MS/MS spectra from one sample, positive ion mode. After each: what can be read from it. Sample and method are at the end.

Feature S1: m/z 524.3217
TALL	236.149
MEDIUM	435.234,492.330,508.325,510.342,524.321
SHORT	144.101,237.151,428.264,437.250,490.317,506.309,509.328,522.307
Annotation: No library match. Tentative formulas, best first: C28H46NO8+, score 0.85. Under C28H46NO8+: assigned ions: 506.309 C28H44NO7+, 428.264 C22H38NO7+, 144.101 C7H14NO2+. tR 5.2 min.

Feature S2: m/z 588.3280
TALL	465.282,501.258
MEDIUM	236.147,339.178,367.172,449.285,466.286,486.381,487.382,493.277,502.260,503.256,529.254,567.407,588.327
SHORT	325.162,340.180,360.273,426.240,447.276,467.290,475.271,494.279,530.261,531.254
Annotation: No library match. Tentative formulas, best first: C32H50N3O3S2+, score 0.11. Mass differences fit C3H9N to 529.254. tR 5.6 min.

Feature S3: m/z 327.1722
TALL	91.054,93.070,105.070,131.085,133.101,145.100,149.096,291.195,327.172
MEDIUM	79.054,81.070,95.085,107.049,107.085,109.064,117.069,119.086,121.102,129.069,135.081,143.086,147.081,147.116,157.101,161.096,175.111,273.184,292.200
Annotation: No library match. Formula: undetermined. Mass differences fit HCl to 291.195. Small ions: 157.101 C12H13+, 133.101 C10H13+, 131.085 C10H11+, 129.069 C10H9+, 119.086 C9H11+, 117.069 C9H9+, 107.085 C8H11+, 107.049 C7H7O+, 105.070 C8H9+, 95.085 C7H11+, 93.070 C7H9+, 91.054 C7H7+, 81.070 C6H9+, 79.054 C6H7+. Possible markers: 91.054 (benzyl or tropylium). tR 5.3 min.

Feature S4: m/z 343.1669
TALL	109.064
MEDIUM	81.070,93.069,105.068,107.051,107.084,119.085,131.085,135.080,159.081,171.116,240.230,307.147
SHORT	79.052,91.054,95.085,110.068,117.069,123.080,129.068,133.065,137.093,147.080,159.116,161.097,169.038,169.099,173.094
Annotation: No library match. Formula: undetermined. Small ions: 159.116 C12H15+, 135.080 C9H11O+, 131.085 C10H11+, 117.069 C9H9+, 95.085 C7H11+, 91.054 C7H7+, 81.070 C6H9+. tR 5.5 min.

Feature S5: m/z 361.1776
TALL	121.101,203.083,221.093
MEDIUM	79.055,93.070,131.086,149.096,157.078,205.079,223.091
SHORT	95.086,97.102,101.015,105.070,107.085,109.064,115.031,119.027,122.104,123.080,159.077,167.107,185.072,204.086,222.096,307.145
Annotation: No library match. Formula: undetermined. Small ions: 167.107 C10H15O2+, 131.086 C10H11+, 121.101 C9H13+, 107.085 C8H11+, 105.070 C8H9+, 93.070 C7H9+, 79.055 C6H7+. tR 5.5 min.

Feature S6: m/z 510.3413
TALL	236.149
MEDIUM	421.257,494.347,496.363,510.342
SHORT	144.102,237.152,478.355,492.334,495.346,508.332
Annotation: Best ion formula, uncertain: C28H48NO7+. tR 5.8 min.
Peak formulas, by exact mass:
510.342 C28H48NO7+ (precursor)
492.334 C28H46NO6+
421.257 C24H37O6+
144.102 C7H14NO2+

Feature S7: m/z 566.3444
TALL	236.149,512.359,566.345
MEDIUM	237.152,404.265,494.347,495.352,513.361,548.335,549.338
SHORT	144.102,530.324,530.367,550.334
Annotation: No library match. Formula: undetermined. Mass differences fit H2O to 548.335. Small ions: 144.102 C7H14NO2+. tR 5.5 min.

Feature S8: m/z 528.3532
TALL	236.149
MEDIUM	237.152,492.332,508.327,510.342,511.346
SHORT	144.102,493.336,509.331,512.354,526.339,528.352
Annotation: Ion C28H50NO8+, likely [M+H]+ of C28H49NO8; structure open. (p = 0.83). tR 5.2 min.
Peak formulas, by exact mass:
528.352 C28H50NO8+ (precursor)
510.342 C28H48NO7+
492.332 C28H46NO6+
144.102 C7H14NO2+

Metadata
Organisms in the study include: Ulva, Gracilaria, Asparagopsis, Halymenia
Mass spectrometer: maXis
Preparation in this study: 50% methanol/water extracts of dried seaweed; LC-MS/MS on a Bruker maXis qTOF.
Extract: 50% methanol/water
Material: seaweed thallus
Project: Macroalgae samples from Kona, HI
